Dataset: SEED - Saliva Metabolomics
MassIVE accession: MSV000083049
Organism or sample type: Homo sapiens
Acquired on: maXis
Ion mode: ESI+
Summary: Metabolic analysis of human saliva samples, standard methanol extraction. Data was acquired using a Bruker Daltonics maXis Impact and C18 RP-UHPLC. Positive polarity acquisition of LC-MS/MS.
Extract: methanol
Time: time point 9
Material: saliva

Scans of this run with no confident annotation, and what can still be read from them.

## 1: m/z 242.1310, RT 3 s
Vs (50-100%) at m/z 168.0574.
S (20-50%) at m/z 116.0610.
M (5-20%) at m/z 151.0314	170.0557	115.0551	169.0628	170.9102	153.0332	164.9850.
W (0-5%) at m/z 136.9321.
Ranked ion formulas (unconfirmed): C14H16N3O+ (41% of fragment height). Small ions: 115.0551 C9H7+.

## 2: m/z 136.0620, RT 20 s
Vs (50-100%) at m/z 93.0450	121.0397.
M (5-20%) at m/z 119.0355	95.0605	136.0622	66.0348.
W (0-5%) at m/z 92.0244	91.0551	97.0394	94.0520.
Ion formula C5H6N5+; adduct and structure open.

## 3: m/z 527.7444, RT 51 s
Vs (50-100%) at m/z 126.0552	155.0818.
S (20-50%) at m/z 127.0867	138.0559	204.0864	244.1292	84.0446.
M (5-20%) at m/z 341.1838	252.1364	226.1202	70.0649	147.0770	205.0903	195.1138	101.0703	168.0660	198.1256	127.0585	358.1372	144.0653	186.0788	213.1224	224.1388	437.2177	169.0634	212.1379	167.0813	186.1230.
Small ions: 138.0559 C7H8NO2+, 101.0703 C4H9N2O+, 84.0446 C4H6NO+, 70.0649 C4H8N+.

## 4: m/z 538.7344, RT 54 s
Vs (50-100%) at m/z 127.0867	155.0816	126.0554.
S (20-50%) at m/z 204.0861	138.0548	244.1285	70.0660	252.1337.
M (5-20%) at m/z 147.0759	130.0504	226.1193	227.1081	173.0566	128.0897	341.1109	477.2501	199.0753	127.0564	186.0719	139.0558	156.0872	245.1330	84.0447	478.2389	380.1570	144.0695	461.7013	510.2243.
Small ions: 147.0759 C5H11N2O3+, 130.0504 C5H8NO3+, 84.0447 C4H6NO+, 70.0660 C4H8N+.

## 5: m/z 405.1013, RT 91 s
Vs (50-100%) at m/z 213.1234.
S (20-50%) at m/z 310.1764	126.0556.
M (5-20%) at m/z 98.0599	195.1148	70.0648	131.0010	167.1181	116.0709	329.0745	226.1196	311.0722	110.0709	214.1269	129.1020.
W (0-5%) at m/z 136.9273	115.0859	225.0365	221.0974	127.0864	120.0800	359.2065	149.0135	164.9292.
Small ions: 116.0709 C5H10NO2+, 70.0648 C4H8N+.

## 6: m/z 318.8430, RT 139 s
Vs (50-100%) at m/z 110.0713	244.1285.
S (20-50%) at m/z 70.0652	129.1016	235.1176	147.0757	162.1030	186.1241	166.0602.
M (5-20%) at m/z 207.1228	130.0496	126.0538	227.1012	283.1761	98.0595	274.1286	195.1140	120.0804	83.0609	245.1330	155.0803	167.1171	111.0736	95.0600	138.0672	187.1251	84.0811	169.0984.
Small ions: 84.0811 C5H10N+, 83.0609 C4H7N2+, 70.0652 C4H8N+.

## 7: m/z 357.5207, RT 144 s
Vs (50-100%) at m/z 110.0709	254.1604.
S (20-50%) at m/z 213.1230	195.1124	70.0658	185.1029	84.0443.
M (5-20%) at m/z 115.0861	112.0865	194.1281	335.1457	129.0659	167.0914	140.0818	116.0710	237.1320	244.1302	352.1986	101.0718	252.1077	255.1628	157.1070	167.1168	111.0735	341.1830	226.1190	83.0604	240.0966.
Small ions: 140.0818 C6H10N3O+, 129.0659 C5H9N2O2+, 115.0861 C5H11N2O+, 84.0443 C4H6NO+, 70.0658 C4H8N+.

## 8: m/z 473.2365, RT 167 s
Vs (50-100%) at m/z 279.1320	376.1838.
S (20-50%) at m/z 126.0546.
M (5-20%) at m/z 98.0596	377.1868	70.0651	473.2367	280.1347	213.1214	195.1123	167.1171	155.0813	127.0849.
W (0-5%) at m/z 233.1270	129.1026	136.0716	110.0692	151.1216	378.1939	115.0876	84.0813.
Best ion formula, uncertain: C19H33N6O8+. This spectrum alone may not be enough to confirm it. (p = 0.67)

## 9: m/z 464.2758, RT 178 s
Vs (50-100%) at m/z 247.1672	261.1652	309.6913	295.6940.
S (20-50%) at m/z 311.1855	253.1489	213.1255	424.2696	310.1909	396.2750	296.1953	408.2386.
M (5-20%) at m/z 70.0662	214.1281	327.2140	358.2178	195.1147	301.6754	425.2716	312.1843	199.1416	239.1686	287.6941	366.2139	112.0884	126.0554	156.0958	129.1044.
Small ions: 70.0662 C4H8N+.

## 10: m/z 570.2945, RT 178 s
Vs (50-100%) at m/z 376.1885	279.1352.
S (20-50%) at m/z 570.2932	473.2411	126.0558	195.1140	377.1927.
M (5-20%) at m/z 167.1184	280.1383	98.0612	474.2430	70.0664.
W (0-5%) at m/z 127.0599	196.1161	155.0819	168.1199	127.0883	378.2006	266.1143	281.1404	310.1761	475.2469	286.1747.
Main product ions: 376.1885 C19H26N3O5+, 279.1352 C14H19N2O4+. Tentatively O=C(O)C(Cc1ccc(O)cc1)NC(=O)C1CCCN1C(=O)C1CCCN1C(=O)C1CCCN1C(=O)C1CCCN1 or a related isomer (C29H39N5O7, [M+H]+). Likely class: Polypeptides. (p = 0.67).
Chance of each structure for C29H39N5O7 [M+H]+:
- 0.67 O=C(O)C(Cc1ccc(O)cc1)NC(=O)C1CCCN1C(=O)C1CCCN1C(=O)C1CCCN1C(=O)C1CCCN1
- 0.33 something else

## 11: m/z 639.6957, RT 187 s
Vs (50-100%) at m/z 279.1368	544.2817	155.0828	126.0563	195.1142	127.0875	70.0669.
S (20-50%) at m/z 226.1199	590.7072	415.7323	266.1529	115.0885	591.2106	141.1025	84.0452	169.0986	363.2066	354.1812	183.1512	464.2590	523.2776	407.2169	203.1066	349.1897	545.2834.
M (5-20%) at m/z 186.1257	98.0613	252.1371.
Small ions: 127.0875 C6H11N2O+, 126.0563 C6H8NO2+, 98.0613 C5H8NO+, 84.0452 C4H6NO+.

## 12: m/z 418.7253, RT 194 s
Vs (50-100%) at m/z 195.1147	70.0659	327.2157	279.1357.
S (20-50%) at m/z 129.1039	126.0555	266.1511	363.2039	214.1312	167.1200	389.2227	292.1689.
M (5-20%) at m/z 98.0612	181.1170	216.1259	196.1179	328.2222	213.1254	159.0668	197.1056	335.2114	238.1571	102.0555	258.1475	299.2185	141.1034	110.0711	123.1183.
Small ions: 141.1034 C7H13N2O+, 110.0711 C5H8N3+, 102.0555 C4H8NO2+, 98.0612 C5H8NO+, 70.0659 C4H8N+.

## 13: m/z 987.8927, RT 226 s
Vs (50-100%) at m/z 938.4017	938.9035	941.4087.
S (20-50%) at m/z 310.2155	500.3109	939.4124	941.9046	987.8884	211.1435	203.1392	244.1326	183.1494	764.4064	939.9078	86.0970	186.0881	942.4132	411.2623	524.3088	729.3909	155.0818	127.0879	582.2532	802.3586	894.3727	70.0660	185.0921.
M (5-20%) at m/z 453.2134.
Small ions: 127.0879 C6H11N2O+, 86.0970 C5H12N+, 70.0660 C4H8N+.

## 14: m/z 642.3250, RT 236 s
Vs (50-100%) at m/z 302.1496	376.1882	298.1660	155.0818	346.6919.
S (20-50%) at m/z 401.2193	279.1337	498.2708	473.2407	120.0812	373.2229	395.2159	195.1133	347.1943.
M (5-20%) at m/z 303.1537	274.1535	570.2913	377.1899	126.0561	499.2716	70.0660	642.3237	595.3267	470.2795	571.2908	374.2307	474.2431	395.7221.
Small ions: 126.0561 C6H8NO2+, 120.0812 C8H10N+, 70.0660 C4H8N+.

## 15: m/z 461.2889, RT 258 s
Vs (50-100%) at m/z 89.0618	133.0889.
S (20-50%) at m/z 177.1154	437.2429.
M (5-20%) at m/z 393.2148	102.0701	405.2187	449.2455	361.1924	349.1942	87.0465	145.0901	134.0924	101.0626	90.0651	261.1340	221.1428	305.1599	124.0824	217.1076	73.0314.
Best ion formula, uncertain: C25H42NaO6+. This spectrum alone may not be enough to confirm it. Much of the strong signal is not assigned to this ion.

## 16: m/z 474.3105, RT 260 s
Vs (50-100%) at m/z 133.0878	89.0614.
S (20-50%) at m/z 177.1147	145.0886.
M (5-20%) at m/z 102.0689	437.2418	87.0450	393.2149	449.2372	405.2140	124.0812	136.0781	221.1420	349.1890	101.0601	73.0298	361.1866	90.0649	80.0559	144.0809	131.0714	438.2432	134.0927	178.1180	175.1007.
Small ions: 144.0809 C10H10N+, 131.0714 C6H11O3+, 87.0450 C4H7O2+, 73.0298 C3H5O2+.

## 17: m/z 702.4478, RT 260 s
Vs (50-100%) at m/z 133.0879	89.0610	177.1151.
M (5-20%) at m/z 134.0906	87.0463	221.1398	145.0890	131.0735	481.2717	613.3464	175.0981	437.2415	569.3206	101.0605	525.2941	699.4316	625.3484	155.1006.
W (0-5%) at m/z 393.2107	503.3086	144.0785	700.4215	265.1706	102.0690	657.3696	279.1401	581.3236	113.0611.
Small ions: 101.0605 C5H9O2+, 89.0610 C4H9O2+.

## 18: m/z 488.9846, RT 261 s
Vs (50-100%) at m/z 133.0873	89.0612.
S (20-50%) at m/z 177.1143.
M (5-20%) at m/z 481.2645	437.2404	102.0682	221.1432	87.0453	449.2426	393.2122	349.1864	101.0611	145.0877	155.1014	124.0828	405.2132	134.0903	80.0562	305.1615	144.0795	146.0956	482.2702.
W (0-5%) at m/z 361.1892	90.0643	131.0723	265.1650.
Small ions: 101.0611 C5H9O2+, 87.0453 C4H7O2+.

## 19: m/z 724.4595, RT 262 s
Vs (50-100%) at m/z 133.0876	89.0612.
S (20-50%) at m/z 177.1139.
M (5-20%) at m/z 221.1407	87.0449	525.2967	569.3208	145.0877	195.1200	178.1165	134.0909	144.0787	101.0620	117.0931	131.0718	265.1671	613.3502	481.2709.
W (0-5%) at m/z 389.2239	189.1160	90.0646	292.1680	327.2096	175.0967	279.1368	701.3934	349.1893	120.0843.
Small ions: 89.0612 C4H9O2+, 87.0449 C4H7O2+.
